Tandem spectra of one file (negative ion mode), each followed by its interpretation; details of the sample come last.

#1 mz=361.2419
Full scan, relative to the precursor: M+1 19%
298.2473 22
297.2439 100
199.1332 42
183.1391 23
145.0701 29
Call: Tentative composition C19H37O4S-. This scan alone may not settle the call. (p = 0.70). Elutes at 5.9 min.
Annotated peaks: 297.2439: C18H33O3- loss of CH4OS; 199.1332: C11H19O3- loss of C8H18OS; 183.1391: C11H19O2- loss of C8H18O2S; 145.0701: C7H13OS-

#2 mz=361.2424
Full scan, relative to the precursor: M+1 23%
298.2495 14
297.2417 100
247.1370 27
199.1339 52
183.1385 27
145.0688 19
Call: Likely formula C19H38O4S ([M-H]-, ion C19H37O4S-). (p = 0.71). Elutes at 5.9 min.
Annotated peaks: 247.1370: C12H23O3S- loss of C7H14O; 199.1339: C11H19O3- loss of C8H18OS; 183.1385: C11H19O2- loss of C8H18O2S; 145.0688: C7H13OS-

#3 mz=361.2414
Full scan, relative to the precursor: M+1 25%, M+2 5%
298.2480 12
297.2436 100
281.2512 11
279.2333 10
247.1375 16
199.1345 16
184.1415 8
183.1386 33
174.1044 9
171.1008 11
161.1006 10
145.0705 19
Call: Tentative composition C19H37O4S-. (p = 0.71). Elutes at 6.0 min.
Annotated peaks: 297.2436: C18H33O3- loss of CH4OS; 279.2333: C18H31O2- loss of CH6O2S; 247.1375: C12H23O3S- loss of C7H14O; 199.1345: C11H19O3- loss of C8H18OS; 183.1386: C11H19O2- loss of C8H18O2S; 161.1006: C8H17OS-

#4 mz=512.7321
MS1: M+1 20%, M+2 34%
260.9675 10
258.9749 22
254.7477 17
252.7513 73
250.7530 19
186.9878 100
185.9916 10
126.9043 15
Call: Reads as inorganic or metal-containing ion. (p = 0.80). Elutes at 5.7 min.

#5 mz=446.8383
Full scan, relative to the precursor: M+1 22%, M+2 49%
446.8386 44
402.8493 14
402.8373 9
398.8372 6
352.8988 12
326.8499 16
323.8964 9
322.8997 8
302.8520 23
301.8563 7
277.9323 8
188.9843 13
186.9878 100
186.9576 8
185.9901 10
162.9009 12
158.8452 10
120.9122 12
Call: Reads as inorganic or metal-containing ion. This scan alone may not settle the call. (p = 0.78). Elutes at 6.0 min.

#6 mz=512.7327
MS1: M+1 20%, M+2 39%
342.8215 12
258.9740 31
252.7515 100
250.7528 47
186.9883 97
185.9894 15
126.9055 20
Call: Reads as inorganic or metal-containing ion. (p = 0.80). Elutes at 5.7 min.

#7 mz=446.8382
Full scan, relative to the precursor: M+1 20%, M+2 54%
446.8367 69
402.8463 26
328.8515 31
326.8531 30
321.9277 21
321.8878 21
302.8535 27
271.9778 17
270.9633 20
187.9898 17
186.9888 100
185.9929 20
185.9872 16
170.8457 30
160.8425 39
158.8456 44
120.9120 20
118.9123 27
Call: Reads as inorganic or metal-containing ion. This scan alone may not settle the call. (p = 0.78). Elutes at 6.0 min.

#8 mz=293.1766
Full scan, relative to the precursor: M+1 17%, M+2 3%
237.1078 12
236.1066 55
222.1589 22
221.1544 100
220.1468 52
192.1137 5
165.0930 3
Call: Tentatively CC(C)(C)C1=CC(O)(CCC(=O)O)C=C(C(C)(C)C)C1=O or a related isomer (C17H26O4, [M-H]-). (p = 0.51). Elutes at 5.4 min.
Possible structures for C17H26O4 [M-H]- (probability): CC(C)(C)C1=CC(O)(CCC(=O)O)C=C(C(C)(C)C)C1=O 44%; 2-(3,5-ditert-butyl-4-hydroxyphenoxy)propanoic acid, CC(Oc1cc(C(C)(C)C)c(O)c(C(C)(C)C)c1)C(=O)O 10%; not listed 46%
Annotated peaks: 221.1544: C14H21O2- loss of C3H4O2; 220.1468: C14H20O2-•

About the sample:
Organism: Asparagopsis taxiformis
Instrument: Bruker timsTOF
Preparation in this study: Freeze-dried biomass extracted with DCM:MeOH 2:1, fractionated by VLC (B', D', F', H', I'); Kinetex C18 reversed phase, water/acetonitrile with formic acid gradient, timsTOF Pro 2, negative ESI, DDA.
Sampling year: 2021
Time: Fall
Material: gametophyte thalli
Sample metadata: temp: 27
Title: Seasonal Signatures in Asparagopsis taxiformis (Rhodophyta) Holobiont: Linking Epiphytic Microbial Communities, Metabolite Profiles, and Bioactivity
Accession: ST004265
